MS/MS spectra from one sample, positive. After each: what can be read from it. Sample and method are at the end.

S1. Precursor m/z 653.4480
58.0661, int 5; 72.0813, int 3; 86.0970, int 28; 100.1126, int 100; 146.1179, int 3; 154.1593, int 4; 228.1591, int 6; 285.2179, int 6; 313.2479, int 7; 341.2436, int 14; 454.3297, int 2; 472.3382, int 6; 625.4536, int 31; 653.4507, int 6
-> Tentatively Sporidesmolide II, CCC(C)C1N=C(O)C(C(C)C)OC(=O)C(CC(C)C)N(C)C(=O)C(C(C)C)N=C(O)C(C(C)C)OC(=O)C(CC(C)C)N=C1O or a related isomer (C34H60N4O8, [M+H]+). Likely class: Peptidomimetics. CE 27.5.
Ranked candidates for C34H60N4O8 [M+H]+: Sporidesmolide II, CCC(C)C1N=C(O)C(C(C)C)OC(=O)C(CC(C)C)N(C)C(=O)C(C(C)C)N=C(O)C(C(C)C)OC(=O)C(CC(C)C)N=C1O 61% | CC(C)CC1NC(=O)C(C(C)C)NC(=O)C(C(C)C)OC(=O)C(CC(C)C)N(C)C(=O)C(C(C)C)NC(=O)C(CC(C)C)OC1=O 8% | other 31%
Peak formulas, by exact mass: m/z 58.0661 C3H8N+ | m/z 86.0970 C5H12N+ | m/z 100.1126 C6H14N+ | m/z 228.1591 C12H22NO3+ | m/z 285.2179 C15H29N2O3+ | m/z 313.2479 C17H33N2O3+ | m/z 341.2436 C18H33N2O4+ | m/z 472.3382 C24H46N3O6+ | m/z 625.4536 C33H61N4O7+ | m/z 653.4507 C34H61N4O8+ precursor

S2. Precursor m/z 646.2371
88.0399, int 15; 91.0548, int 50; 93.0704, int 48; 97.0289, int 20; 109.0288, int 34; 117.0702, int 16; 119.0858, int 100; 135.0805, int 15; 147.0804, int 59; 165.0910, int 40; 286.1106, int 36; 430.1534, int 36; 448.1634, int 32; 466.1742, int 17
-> Losses from the precursor: C6H12O6 to 466.1742. Low-mass fragments fit 135.0805 C9H11O+, 119.0858 C9H11+, 117.0702 C9H9+, 109.0288 C6H5O2+, 97.0289 C5H5O2+, 93.0704 C7H9+, 91.0548 C7H7+. CE 27.5.

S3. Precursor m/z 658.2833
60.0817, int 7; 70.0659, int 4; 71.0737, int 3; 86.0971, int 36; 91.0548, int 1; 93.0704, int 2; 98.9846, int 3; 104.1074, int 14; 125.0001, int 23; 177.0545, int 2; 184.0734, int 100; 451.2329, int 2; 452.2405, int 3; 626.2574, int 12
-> Losses from the precursor: CH4O to 626.2574. Low-mass fragments fit 104.1074 C5H14NO+. CE 27.5.

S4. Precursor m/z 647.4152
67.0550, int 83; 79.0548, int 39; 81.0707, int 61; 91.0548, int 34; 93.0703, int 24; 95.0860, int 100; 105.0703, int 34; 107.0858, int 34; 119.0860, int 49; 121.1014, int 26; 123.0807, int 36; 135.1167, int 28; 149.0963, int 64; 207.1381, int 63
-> Tentative composition C37H59O9+. CE 27.5.
Peak formulas, by exact mass: m/z 67.0550 C5H7+ | m/z 79.0548 C6H7+ | m/z 81.0707 C6H9+ | m/z 91.0548 C7H7+ | m/z 93.0703 C7H9+ | m/z 95.0860 C7H11+ | m/z 105.0703 C8H9+ | m/z 107.0858 C8H11+ | m/z 119.0860 C9H11+ | m/z 121.1014 C9H13+ | m/z 123.0807 C8H11O+ | m/z 135.1167 C10H15+ | m/z 149.0963 C10H13O+ | m/z 207.1381 C13H19O2+

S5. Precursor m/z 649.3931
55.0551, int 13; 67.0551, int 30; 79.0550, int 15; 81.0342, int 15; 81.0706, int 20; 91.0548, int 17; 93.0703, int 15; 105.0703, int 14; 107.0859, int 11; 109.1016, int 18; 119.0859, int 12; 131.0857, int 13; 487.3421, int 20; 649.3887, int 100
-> Losses from the precursor: C6H10O5 to 487.3421. Low-mass fragments fit 131.0857 C10H11+, 119.0859 C9H11+, 109.1016 C8H13+, 107.0859 C8H11+, 105.0703 C8H9+, 93.0703 C7H9+. CE 27.5.

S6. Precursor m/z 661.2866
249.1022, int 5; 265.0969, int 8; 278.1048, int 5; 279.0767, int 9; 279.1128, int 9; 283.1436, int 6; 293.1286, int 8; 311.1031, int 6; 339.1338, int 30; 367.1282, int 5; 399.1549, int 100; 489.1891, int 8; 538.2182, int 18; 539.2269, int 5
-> Tentative formulas, best first: C35H41N4O9+, score 0.14. CE 27.5.

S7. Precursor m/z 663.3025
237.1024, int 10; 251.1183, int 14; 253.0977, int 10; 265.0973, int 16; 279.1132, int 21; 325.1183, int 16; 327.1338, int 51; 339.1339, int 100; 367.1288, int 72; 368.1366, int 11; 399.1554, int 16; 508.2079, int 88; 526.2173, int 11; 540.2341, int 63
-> Likely formula C35H42N4O9 ([M+H]+, ion C35H43N4O9+). Likely class: Tetrapyrroles and derivatives. CE 27.5.
Peak formulas, by exact mass: m/z 237.1024 C15H13N2O+ | m/z 251.1183 C16H15N2O+ | m/z 253.0977 C15H13N2O2+ | m/z 265.0973 C16H13N2O2+ | m/z 279.1132 C17H15N2O2+ | m/z 325.1183 C18H17N2O4+ | m/z 327.1338 C18H19N2O4+ | m/z 339.1339 C19H19N2O4+ | m/z 367.1288 C20H19N2O5+ | m/z 368.1366 C20H20N2O5+• | m/z 399.1554 C21H23N2O6+ | m/z 508.2079 C27H30N3O7+ | m/z 526.2173 C27H32N3O8+ | m/z 540.2341 C28H34N3O8+

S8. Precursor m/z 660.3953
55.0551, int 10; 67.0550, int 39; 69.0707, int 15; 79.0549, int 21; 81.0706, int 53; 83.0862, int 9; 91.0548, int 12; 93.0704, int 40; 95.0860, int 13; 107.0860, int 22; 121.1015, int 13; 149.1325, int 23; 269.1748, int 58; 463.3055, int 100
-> Likely formula C33H54O12 ([M+NH4]+, ion C33H58NO12+). CE 27.5.
Peak formulas, by exact mass: m/z 55.0551 C4H7+ | m/z 67.0550 C5H7+ | m/z 69.0707 C5H9+ | m/z 79.0549 C6H7+ | m/z 81.0706 C6H9+ | m/z 83.0862 C6H11+ | m/z 91.0548 C7H7+ | m/z 93.0704 C7H9+ | m/z 95.0860 C7H11+ | m/z 107.0860 C8H11+ | m/z 121.1015 C9H13+ | m/z 149.1325 C11H17+ | m/z 269.1748 C15H25O4+ | m/z 463.3055 C27H43O6+

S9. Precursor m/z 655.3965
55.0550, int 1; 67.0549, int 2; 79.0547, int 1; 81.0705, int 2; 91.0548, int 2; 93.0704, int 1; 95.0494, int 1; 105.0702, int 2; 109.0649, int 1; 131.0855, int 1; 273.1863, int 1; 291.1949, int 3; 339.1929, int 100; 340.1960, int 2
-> Tentative composition C40H56NaO6+. CE 27.5.
Peak formulas, by exact mass: m/z 339.1929 C20H28NaO3+

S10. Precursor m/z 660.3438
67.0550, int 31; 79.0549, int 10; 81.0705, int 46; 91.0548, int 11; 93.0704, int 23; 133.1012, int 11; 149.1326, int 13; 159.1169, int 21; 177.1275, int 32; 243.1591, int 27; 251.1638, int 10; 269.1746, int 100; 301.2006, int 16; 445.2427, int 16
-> Low-mass fragments fit 159.1169 C12H15+, 149.1326 C11H17+, 133.1012 C10H13+, 93.0704 C7H9+, 91.0548 C7H7+. CE 27.5.

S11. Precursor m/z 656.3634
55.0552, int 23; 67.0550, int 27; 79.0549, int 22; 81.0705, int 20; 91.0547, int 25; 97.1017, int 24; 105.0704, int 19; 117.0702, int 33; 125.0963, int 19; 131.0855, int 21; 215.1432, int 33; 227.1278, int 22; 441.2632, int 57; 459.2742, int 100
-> Likely formula C33H50O12 ([M+NH4]+, ion C33H54NO12+). CE 27.5.
Peak formulas, by exact mass: m/z 55.0552 C4H7+ | m/z 67.0550 C5H7+ | m/z 79.0549 C6H7+ | m/z 81.0705 C6H9+ | m/z 91.0547 C7H7+ | m/z 97.1017 C7H13+ | m/z 105.0704 C8H9+ | m/z 117.0702 C9H9+ | m/z 125.0963 C8H13O+ | m/z 131.0855 C10H11+ | m/z 215.1432 C15H19O+ | m/z 227.1278 C12H19O4+ | m/z 459.2742 C27H39O6+

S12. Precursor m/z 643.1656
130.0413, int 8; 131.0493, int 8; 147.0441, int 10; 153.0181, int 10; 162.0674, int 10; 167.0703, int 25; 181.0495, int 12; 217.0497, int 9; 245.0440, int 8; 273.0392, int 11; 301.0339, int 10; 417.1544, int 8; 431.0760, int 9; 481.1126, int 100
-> Tentatively COc1cc(C2Oc3cc(-c4oc5cc(O)cc(O)c5c(=O)c4OC4OC(CO)C(O)C(O)C4O)ccc3OC2CO)ccc1O or a related isomer (C31H30O15, [M+H]+). CE 27.5.
Ranked candidates for C31H30O15 [M+H]+: COc1cc(C2Oc3cc(-c4oc5cc(O)cc(O)c5c(=O)c4OC4OC(CO)C(O)C(O)C4O)ccc3OC2CO)ccc1O 11% | COc1cc(C2Oc3cc(-c4oc5cc(O)cc(O)c5c(=O)c4O)ccc3OC2COC2OC(CO)C(O)C(O)C2O)ccc1O (in silico) 3% | other 86%
Peak formulas, by exact mass: m/z 131.0493 C9H7O+ | m/z 147.0441 C9H7O2+ | m/z 153.0181 C7H5O4+ | m/z 162.0674 C10H10O2+• | m/z 167.0703 C9H11O3+ | m/z 181.0495 C9H9O4+ | m/z 217.0497 C12H9O4+ | m/z 245.0440 C13H9O5+ | m/z 273.0392 C14H9O6+ | m/z 301.0339 C15H9O7+ | m/z 417.1544 C22H25O8+ | m/z 431.0760 C24H15O8+ | m/z 481.1126 C25H21O10+

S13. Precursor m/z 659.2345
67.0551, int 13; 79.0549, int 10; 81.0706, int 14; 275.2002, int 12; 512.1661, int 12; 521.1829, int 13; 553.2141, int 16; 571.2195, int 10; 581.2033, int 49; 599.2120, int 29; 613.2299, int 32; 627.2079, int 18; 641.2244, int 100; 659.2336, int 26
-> Tentatively Cc1c(CCC(=O)O)c2cc3[nH]c(cc4nc(cc5nc(cc1[nH]2)C(=O)C5(C)CC(=O)O)C(=O)C4(C)CC(=O)O)c(C)c3CCC(=O)O (C34H34N4O10, [M+H]+). Likely class: Tetrapyrroles and derivatives. CE 27.5.
Ranked candidates for C34H34N4O10 [M+H]+: Cc1c(CCC(=O)O)c2cc3[nH]c(cc4nc(cc5nc(cc1[nH]2)C(=O)C5(C)CC(=O)O)C(=O)C4(C)CC(=O)O)c(C)c3CCC(=O)O 70% | other 30%
Peak formulas, by exact mass: m/z 67.0551 C5H7+ | m/z 79.0549 C6H7+ | m/z 81.0706 C6H9+ | m/z 275.2002 C18H27O2+ | m/z 512.1661 C25H26N3O9+ | m/z 521.1829 C30H25N4O5+ | m/z 571.2195 C31H31N4O7+ | m/z 581.2033 C32H29N4O7+ | m/z 613.2299 C33H33N4O8+ | m/z 627.2079 C33H31N4O9+ | m/z 641.2244 C34H33N4O9+ | m/z 659.2336 C34H35N4O10+ precursor

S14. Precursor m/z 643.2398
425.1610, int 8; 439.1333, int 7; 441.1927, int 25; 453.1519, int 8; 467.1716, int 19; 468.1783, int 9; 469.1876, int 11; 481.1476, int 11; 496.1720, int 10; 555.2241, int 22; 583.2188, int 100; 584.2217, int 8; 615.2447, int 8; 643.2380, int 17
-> Tentative composition C34H35N4O9+. CE 27.5.
Peak formulas, by exact mass: m/z 439.1333 C31H19O3+ | m/z 441.1927 C26H25N4O3+ | m/z 469.1876 C27H25N4O4+ | m/z 481.1476 C24H23N3O8+• | m/z 496.1720 C25H26N3O8+ | m/z 555.2241 C31H31N4O6+ | m/z 583.2188 C32H31N4O7+ | m/z 615.2447 C33H35N4O8+ | m/z 643.2380 C34H35N4O9+ precursor

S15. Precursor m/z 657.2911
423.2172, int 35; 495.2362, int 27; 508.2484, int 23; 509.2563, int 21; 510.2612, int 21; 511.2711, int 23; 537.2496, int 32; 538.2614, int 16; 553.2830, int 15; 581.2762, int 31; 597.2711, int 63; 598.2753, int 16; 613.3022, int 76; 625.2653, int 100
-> Likely formula C36H40N4O8 ([M+H]+, ion C36H41N4O8+). Likely class: Tetrapyrroles and derivatives. CE 27.5.
Peak formulas, by exact mass: m/z 495.2362 C27H33N3O6+• | m/z 508.2484 C33H34NO4+ | m/z 510.2612 C28H36N3O6+ | m/z 511.2711 C31H35N4O3+ | m/z 581.2762 C34H37N4O5+ | m/z 597.2711 C34H37N4O6+ | m/z 613.3022 C35H41N4O6+ | m/z 625.2653 C35H37N4O7+

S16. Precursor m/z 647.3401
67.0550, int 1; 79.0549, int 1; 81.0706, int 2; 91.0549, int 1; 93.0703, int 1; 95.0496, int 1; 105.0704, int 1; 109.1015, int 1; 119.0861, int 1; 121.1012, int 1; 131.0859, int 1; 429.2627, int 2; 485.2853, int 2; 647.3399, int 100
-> Low-mass fragments fit 131.0859 C10H11+, 121.1012 C9H13+, 119.0861 C9H11+, 109.1015 C8H13+, 105.0704 C8H9+, 95.0496 C6H7O+, 93.0703 C7H9+. CE 27.5.

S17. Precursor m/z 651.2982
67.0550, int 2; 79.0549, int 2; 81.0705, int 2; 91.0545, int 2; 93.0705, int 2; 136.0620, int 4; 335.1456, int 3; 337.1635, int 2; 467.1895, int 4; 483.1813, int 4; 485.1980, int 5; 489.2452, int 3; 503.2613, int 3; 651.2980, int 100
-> Losses from the precursor: C6H10O5 to 489.2452. Low-mass fragments fit 136.0620 C5H6N5+, 91.0545 C7H7+. CE 27.5.

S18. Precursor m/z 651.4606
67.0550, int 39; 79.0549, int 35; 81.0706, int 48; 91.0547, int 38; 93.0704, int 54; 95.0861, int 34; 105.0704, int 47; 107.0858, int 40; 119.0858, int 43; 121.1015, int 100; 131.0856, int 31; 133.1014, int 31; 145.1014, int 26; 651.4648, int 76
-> Low-mass fragments fit 145.1014 C11H13+, 133.1014 C10H13+, 131.0856 C10H11+, 121.1015 C9H13+, 119.0858 C9H11+, 107.0858 C8H11+, 105.0704 C8H9+, 95.0861 C7H11+, 93.0704 C7H9+, 91.0547 C7H7+. CE 27.5.

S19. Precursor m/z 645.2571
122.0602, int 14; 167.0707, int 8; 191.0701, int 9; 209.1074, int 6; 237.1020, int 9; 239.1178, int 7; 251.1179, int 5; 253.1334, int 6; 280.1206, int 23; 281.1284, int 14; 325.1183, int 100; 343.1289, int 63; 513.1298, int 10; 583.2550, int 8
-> Low-mass fragments fit 167.0707 C9H11O3+, 122.0602 C7H8NO+. CE 27.5.

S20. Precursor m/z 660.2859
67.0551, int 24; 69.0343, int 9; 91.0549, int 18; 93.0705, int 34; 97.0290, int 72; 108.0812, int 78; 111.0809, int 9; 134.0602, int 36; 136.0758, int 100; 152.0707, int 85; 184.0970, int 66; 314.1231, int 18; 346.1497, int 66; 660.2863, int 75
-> Tentative formulas, best first: C30H46NO15+, score 0.71. If C30H46NO15+: peaks explained: 346.1497 C15H24NO8+, 314.1231 C14H20NO7+, 184.0970 C9H14NO3+, 152.0707 C8H10NO2+, 111.0809 C7H11O+, 97.0290 C5H5O2+, 93.0705 C7H9+, 91.0549 C7H7+, 69.0343 C4H5O+, 67.0551 C5H7+. CE 27.5.

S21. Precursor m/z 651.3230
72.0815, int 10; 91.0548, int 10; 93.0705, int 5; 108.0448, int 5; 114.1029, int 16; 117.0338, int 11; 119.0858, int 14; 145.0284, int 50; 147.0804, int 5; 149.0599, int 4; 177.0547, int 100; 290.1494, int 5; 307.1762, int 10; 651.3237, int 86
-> Low-mass fragments fit 119.0858 C9H11+, 114.1029 C5H12N3+, 91.0548 C7H7+. Tentative formulas, best first: C31H47N4O11+, score 0.28. CE 27.5.

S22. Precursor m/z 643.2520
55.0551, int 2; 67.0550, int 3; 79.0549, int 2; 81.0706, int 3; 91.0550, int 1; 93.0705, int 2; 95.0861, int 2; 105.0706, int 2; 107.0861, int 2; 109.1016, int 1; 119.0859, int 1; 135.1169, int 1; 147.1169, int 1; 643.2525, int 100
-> Low-mass fragments fit 147.1169 C11H15+, 135.1169 C10H15+, 119.0859 C9H11+, 109.1016 C8H13+, 107.0861 C8H11+, 95.0861 C7H11+. CE 27.5.

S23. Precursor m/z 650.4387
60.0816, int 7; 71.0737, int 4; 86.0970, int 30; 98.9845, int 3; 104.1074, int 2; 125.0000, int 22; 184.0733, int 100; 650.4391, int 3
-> Probably PC 25:1;O, C33H65NO9P, as [M]+. CE 27.5.
Peak formulas, by exact mass: m/z 60.0816 C3H10N+ | m/z 86.0970 C5H12N+ | m/z 125.0000 C2H6O4P+ | m/z 184.0733 C5H15NO4P+ | m/z 650.4391 C33H65NO9P+ precursor

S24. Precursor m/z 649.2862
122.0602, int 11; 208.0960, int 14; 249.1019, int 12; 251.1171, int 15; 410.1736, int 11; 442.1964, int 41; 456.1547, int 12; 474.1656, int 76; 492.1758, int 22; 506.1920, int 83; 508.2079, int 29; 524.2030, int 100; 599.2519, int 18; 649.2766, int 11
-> Low-mass fragments fit 122.0602 C7H8NO+. CE 27.5.

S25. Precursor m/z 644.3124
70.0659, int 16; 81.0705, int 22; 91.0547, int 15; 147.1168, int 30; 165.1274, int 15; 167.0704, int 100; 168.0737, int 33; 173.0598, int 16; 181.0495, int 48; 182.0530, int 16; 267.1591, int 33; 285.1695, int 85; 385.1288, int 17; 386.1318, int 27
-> Tentative composition C27H50NO16+. CE 27.5.
Peak formulas, by exact mass: m/z 81.0705 C6H9+ | m/z 91.0547 C7H7+ | m/z 147.1168 C11H15+ | m/z 165.1274 C11H17O+ | m/z 167.0704 C9H11O3+ | m/z 173.0598 C11H9O2+ | m/z 181.0495 C9H9O4+ | m/z 267.1591 C15H23O4+ | m/z 285.1695 C15H25O5+

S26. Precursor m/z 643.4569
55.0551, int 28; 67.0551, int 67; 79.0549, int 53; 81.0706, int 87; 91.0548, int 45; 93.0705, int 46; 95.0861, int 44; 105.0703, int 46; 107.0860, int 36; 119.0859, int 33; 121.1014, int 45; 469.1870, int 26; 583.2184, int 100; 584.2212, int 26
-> The ion is C39H63O7+. CE 27.5.
Peak formulas, by exact mass: m/z 55.0551 C4H7+ | m/z 67.0551 C5H7+ | m/z 79.0549 C6H7+ | m/z 81.0706 C6H9+ | m/z 91.0548 C7H7+ | m/z 93.0705 C7H9+ | m/z 95.0861 C7H11+ | m/z 105.0703 C8H9+ | m/z 107.0860 C8H11+ | m/z 119.0859 C9H11+ | m/z 121.1014 C9H13+

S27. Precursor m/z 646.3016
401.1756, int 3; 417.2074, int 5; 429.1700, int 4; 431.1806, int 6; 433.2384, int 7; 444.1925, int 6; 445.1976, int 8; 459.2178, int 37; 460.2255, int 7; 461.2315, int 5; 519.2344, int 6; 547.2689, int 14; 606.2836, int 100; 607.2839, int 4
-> Tentative formulas, best first: C29H50N3O9P2+, score 0.10. CE 27.5.

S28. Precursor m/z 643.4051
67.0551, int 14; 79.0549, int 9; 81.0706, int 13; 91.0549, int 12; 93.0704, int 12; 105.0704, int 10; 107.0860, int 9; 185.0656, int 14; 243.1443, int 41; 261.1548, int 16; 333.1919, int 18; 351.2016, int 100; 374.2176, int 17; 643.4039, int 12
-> Low-mass fragments fit 107.0860 C8H11+, 105.0704 C8H9+, 93.0704 C7H9+. CE 27.5.

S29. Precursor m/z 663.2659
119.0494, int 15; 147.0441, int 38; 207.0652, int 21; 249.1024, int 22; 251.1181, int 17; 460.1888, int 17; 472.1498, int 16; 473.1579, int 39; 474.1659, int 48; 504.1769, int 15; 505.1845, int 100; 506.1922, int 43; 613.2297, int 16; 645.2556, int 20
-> Losses from the precursor: H2O to 645.2556. Tentative formulas, best first: C34H39N4O10+, score 0.21. CE 27.5.

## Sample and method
Study organism: Albizia julibrissin
MS platform: Q Exactive
Data set: Reference metabolome of Albizia julibrissin, several tissues, redundant spectra removed
